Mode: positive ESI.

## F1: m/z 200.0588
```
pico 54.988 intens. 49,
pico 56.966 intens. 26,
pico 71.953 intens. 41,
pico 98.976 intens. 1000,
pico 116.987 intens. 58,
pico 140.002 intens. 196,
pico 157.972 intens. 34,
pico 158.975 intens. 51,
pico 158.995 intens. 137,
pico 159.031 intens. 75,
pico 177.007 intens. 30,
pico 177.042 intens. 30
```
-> Reads as calcium adduct ion (CaC7H14NO3+). Retention time: 6 s.

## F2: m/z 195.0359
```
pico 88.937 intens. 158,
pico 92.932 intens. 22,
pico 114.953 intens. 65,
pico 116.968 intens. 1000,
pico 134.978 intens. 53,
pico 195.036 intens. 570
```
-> Reads as inorganic or metal-containing ion. Retention time: 5 s.

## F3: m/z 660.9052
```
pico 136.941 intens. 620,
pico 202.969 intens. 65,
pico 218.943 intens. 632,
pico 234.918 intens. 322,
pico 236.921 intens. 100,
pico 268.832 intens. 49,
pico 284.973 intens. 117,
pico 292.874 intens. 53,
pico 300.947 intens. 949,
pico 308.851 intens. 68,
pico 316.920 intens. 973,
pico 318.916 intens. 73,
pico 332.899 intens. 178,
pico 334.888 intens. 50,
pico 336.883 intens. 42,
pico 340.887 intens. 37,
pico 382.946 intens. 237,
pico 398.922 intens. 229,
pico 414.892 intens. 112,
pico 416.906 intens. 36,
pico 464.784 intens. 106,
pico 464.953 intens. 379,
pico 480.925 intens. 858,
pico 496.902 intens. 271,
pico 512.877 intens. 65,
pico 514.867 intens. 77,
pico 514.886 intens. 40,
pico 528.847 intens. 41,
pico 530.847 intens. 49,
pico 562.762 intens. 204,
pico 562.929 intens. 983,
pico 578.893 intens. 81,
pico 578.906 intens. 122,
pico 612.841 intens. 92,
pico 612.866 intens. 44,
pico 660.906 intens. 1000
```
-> Reads as inorganic or metal-containing ion. Retention time: 25 s.

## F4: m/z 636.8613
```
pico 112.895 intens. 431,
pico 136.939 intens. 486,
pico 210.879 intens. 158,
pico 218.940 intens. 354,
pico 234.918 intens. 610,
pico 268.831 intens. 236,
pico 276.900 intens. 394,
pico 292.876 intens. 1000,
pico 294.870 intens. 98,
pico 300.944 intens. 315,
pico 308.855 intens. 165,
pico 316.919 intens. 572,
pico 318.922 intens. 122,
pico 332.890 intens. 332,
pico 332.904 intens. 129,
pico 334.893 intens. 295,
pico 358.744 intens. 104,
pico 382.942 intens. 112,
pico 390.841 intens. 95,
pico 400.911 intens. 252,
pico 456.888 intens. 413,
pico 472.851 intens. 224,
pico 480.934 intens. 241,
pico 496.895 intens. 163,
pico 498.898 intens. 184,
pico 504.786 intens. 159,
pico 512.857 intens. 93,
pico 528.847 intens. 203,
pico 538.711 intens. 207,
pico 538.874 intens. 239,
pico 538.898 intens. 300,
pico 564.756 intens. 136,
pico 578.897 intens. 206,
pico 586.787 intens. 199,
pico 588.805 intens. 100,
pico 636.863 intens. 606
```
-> Reads as inorganic or metal-containing ion. This scan alone may not settle the call. Retention time: 25 s.

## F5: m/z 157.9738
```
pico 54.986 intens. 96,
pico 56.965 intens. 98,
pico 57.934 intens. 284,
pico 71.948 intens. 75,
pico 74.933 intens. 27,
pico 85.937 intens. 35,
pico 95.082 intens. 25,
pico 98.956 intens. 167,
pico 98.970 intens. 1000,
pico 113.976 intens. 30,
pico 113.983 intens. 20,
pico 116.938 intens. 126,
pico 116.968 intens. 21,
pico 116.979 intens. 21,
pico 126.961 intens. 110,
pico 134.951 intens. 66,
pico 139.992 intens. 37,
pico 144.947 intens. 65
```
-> Reads as inorganic or metal-containing ion. Retention time: 9 s.

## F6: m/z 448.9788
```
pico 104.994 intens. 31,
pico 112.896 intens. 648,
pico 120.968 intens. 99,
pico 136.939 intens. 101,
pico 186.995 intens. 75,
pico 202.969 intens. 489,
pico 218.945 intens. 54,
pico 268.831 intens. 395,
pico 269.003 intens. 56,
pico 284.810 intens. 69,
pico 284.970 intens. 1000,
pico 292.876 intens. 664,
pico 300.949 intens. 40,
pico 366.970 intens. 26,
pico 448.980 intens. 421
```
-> Reads as inorganic or metal-containing ion. Retention time: 23 s.

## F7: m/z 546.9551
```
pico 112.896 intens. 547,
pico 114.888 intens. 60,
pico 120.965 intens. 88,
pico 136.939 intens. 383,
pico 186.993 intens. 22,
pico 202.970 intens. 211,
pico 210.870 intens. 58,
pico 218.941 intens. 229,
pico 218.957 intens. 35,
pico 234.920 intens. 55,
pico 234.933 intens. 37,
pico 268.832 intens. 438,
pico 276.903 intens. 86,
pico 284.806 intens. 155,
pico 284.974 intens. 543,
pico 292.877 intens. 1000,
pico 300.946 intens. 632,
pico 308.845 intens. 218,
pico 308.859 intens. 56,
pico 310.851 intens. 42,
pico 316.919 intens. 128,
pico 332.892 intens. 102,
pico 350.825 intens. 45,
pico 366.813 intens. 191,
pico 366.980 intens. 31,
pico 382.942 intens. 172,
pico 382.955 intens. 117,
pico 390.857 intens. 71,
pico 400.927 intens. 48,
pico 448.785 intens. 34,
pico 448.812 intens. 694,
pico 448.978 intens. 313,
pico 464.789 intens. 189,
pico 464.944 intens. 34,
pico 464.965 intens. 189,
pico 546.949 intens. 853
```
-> Reads as inorganic or metal-containing ion. Retention time: 24 s.

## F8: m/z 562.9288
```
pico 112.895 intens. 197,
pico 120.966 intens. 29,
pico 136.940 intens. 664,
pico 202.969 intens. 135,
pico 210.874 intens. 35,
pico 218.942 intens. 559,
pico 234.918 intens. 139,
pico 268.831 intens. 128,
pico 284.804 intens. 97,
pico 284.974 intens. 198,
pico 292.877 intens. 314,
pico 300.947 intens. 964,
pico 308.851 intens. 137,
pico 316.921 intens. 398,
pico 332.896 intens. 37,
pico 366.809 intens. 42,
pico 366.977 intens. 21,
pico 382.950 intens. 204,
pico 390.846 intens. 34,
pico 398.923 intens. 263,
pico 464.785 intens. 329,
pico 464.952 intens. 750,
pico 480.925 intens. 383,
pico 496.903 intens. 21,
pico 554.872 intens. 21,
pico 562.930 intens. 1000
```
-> Reads as inorganic or metal-containing ion. Retention time: 24 s.

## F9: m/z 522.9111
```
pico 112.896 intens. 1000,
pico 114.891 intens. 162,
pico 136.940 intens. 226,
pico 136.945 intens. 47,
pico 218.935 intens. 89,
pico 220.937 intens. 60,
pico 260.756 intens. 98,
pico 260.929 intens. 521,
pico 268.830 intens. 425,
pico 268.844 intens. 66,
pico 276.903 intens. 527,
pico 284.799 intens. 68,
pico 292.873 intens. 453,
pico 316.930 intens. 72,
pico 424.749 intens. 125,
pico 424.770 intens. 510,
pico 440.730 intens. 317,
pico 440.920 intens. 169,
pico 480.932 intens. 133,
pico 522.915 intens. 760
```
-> Reads as inorganic or metal-containing ion. Retention time: 23 s.

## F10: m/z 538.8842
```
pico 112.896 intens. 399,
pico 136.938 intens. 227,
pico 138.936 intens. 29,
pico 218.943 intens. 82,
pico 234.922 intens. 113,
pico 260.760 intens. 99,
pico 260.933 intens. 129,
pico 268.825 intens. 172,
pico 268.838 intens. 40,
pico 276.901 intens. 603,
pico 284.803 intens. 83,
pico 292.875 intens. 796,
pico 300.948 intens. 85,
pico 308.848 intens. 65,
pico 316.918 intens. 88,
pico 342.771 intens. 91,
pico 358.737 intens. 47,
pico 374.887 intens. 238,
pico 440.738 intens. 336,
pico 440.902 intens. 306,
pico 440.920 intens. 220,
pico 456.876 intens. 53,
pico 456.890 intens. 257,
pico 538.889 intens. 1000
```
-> Reads as inorganic or metal-containing ion. Retention time: 23 s.

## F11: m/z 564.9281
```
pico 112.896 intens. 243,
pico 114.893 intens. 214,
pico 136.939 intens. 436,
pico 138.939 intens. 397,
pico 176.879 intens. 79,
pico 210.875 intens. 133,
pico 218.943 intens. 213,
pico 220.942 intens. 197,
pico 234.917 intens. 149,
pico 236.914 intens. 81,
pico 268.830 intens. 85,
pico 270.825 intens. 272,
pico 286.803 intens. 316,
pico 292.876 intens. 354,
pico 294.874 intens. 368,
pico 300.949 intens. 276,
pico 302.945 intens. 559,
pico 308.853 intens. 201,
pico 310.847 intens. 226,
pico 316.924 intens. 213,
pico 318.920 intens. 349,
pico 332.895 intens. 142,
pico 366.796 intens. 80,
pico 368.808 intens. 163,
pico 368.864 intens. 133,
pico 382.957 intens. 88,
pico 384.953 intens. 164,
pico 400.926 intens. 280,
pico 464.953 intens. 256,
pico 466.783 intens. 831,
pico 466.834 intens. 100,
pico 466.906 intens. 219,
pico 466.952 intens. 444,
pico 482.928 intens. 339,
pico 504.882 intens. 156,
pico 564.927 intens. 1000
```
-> Reads as inorganic or metal-containing ion. Retention time: 24 s.

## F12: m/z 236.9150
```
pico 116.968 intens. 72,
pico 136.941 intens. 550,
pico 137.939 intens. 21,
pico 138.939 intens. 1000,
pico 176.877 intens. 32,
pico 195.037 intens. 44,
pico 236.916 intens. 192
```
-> Reads as inorganic or metal-containing ion. Retention time: 26 s.

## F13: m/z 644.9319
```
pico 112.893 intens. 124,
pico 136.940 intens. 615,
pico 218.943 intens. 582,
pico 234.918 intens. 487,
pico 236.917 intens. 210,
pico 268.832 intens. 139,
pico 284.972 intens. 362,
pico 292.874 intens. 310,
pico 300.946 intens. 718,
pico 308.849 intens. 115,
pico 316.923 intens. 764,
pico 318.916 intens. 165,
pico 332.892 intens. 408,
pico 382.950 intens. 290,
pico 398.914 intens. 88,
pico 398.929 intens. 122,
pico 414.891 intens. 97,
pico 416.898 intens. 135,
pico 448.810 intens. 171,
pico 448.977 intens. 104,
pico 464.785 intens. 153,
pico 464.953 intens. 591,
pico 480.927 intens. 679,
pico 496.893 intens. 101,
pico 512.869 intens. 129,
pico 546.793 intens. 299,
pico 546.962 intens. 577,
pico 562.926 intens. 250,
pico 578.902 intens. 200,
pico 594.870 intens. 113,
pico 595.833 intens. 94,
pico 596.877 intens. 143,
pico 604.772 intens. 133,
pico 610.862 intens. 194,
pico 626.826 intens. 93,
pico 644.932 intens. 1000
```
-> Reads as inorganic or metal-containing ion. This scan alone may not settle the call. Retention time: 25 s.

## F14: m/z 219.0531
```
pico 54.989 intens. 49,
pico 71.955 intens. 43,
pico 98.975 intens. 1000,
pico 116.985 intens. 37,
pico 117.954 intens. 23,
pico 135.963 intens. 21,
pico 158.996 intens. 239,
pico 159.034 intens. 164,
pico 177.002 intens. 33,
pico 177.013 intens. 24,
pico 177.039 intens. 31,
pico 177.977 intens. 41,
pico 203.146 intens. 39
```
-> Reads as metal adduct ion. Retention time: 7 s.

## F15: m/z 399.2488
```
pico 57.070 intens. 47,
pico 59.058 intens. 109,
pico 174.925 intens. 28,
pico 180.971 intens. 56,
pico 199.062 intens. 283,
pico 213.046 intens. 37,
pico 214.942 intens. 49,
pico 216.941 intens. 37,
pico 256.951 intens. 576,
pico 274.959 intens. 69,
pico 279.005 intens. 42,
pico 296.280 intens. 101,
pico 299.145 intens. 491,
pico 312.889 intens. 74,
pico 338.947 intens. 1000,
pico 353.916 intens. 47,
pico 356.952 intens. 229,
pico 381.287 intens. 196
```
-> Tentative composition C18H40O7P+. This scan alone may not settle the call. Much of the strong signal is not assigned to this ion. Retention time: 12 s.

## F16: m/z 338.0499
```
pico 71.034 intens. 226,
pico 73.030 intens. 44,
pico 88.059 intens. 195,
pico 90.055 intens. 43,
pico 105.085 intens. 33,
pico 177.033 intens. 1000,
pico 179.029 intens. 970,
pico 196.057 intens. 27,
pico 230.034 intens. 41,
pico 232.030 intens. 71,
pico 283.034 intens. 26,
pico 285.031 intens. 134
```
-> Not annotated. Retention time: 23 s.

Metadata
Organism: Homo sapiens
Study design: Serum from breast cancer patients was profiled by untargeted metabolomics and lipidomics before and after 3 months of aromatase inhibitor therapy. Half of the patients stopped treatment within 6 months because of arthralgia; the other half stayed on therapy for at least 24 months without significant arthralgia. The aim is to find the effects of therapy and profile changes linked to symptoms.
This injection: treatment: before aromatase inhibitor therapy; material: serum; method: positive mode; clinical group: no significant arthralgia, stayed on therapy; time: baseline
Study: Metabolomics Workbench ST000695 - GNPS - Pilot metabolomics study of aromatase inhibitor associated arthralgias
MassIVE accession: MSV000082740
